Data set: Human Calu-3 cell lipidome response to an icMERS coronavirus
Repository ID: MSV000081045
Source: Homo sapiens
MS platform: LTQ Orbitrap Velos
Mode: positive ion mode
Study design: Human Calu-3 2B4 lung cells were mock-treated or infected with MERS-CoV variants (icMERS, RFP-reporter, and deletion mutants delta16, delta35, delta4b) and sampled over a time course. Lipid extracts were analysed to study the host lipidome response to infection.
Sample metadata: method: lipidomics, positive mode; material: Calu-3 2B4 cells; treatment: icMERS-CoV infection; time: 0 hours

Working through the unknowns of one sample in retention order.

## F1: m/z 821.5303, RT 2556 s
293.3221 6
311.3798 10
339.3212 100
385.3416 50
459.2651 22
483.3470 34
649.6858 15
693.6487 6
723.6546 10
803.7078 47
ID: Tentative composition C46H78O10P+. This scan alone may not settle the call. Some main peaks are unassigned, so the spectrum may be mixed.

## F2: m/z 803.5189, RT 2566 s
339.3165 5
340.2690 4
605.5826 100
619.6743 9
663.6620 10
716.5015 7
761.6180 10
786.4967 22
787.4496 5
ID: Tentative composition C46H76O9P+. This scan alone may not settle the call. Some main peaks are unassigned, so the spectrum may be mixed.

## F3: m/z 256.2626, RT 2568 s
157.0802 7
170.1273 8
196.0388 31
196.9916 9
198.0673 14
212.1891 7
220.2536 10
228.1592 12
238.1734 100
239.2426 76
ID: Tentative composition C16H34NO+. This scan alone may not settle the call. Some main peaks are unassigned, so the spectrum may be mixed.

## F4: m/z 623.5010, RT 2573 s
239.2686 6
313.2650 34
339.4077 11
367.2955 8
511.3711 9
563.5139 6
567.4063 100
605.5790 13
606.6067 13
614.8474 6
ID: Ion formula C41H67O4+; adduct and structure open. This scan alone may not settle the call. Some main peaks are unassigned, so the spectrum may be mixed.

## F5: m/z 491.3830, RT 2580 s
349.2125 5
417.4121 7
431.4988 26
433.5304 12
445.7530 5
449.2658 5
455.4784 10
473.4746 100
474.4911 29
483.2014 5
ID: Tentative composition C29H51N2O4+. This scan alone may not settle the call. Some main peaks are unassigned, so the spectrum may be mixed.

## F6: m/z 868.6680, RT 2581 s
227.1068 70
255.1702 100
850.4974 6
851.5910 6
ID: Ion formula C46H94NO13+; adduct and structure open. This scan alone may not settle the call. Some main peaks are unassigned, so the spectrum may be mixed.

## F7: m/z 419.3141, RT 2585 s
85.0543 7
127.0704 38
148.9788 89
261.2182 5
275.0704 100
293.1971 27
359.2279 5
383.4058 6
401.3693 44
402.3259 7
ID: Ion formula C26H43O4+; adduct and structure open. This scan alone may not settle the call. Some main peaks are unassigned, so the spectrum may be mixed.

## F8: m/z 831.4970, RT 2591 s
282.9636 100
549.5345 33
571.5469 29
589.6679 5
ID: Likely the lipid PI 32:1 (C41H77O13P, [M+Na]+). This scan alone may not settle the call.
Annotated peaks: 571.5469 C39H71O2+

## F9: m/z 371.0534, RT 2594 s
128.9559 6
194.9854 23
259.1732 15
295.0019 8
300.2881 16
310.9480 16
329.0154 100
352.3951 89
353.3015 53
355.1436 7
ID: Likely metal adduct ion. This scan alone may not settle the call.

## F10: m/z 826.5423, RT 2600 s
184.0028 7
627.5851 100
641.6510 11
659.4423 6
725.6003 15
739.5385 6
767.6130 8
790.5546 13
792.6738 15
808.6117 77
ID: Tentative composition C41H81NO13P+. Another ion of the same compound would help confirm this.

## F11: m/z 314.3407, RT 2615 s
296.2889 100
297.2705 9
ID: Tentative composition C20H44NO+. This scan alone may not settle the call.

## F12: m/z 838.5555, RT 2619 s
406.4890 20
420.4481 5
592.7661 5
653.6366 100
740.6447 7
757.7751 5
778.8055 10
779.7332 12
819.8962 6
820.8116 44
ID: Tentative composition C46H81NO10P+. Some main peaks are unassigned, so the spectrum may be mixed.

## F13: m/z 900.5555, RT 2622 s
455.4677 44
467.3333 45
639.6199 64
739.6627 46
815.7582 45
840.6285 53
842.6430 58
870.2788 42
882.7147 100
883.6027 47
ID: Ion formula C47H83NO13P+; adduct and structure open. Another ion of the same compound would help confirm this.

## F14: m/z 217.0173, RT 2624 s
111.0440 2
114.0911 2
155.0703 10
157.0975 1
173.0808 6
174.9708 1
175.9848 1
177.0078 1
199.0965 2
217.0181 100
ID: Neutral losses: C3H6 to 174.9708. Small ions: 111.0440 C6H7O2+. No formula scored well. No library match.

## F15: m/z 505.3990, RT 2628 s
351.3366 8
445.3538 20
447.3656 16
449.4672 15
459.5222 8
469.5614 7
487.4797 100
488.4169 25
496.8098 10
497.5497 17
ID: Tentative composition C30H53N2O4+. This scan alone may not settle the call.
